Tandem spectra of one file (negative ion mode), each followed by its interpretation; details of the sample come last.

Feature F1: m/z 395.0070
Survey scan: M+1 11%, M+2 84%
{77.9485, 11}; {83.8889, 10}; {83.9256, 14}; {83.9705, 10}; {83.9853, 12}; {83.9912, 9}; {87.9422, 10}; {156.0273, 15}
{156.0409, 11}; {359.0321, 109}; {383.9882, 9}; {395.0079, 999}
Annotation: Tentatively Sucralose, OCC1OC(OC2(CCl)OC(CCl)C(O)C2O)C(O)C(O)C1Cl or a related isomer (C12H19Cl3O8, [M-H]-). Retention 4.4 min.
Possible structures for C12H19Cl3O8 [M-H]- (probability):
  Sucralose, OCC1OC(OC2(CCl)OC(CCl)C(O)C2O)C(O)C(O)C1Cl: 62%
  OCC1OC(OC2(CCl)OC(CO)C(Cl)C2O)C(O)C(O)C1Cl: 5%
  OCC1OC(OC2(CCl)OC(CCl)C(Cl)C2O)C(O)C(O)C1O: 5%
  OCC1OC(CCl)(OC2OC(CCl)C(Cl)C(O)C2O)C(O)C1O: 4%
  other: 24%
Peak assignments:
  83.9853 = C3O3-•
  359.0321 = C12H17Cl2O8-
  395.0079 = C12H18Cl3O8- precursor

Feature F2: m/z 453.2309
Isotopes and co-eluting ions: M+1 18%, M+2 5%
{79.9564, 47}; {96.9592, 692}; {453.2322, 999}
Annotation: Best ion formula, uncertain: C24H37O6S-. This scan alone may not settle the call. Retention 3.1 min.

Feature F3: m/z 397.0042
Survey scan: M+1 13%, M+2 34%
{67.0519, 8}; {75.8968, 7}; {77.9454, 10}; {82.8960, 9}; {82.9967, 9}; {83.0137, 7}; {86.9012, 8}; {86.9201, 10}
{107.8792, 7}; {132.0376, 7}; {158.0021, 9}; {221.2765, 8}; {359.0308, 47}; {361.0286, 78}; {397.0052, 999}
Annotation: Best ion formula, uncertain: C12H18Cl3O8-. What was isolated is the M+2 isotope of that ion. Retention 4.0 min.

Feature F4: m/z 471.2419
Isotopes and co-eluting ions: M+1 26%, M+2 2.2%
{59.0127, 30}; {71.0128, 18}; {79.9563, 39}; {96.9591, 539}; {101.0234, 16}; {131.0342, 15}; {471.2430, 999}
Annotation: Ion formula C24H39O7S-; adduct and structure open. This scan alone may not settle the call. Retention 3.6 min.

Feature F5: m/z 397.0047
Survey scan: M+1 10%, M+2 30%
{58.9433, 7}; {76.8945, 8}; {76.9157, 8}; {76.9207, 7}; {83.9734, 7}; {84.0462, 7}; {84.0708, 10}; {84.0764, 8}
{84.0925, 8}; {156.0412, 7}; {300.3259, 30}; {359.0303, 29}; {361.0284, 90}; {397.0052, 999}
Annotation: Best ion formula, uncertain: C12H18Cl3O8-. What was isolated is the M+2 isotope of that ion. Retention 4.4 min.

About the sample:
Organism: Homo sapiens
MS platform: Thermo Q Exactive HF hybrid Orbitrap
Preparation in this study: Stool polar metabolite extraction at 10 mg/mL; HILIC (SeQuant ZIC-pHILIC) LC-MS/MS on Thermo Q Exactive HF with data-dependent acquisition.
This injection: time: infancy; clinical group: not peanut allergic (tolerant); material: feces; allergic infant: Tolerant infant; chromatography: HILIC; SeQuant ZIC-pHILIC (150 x 2.1 mm,5um)
Dataset: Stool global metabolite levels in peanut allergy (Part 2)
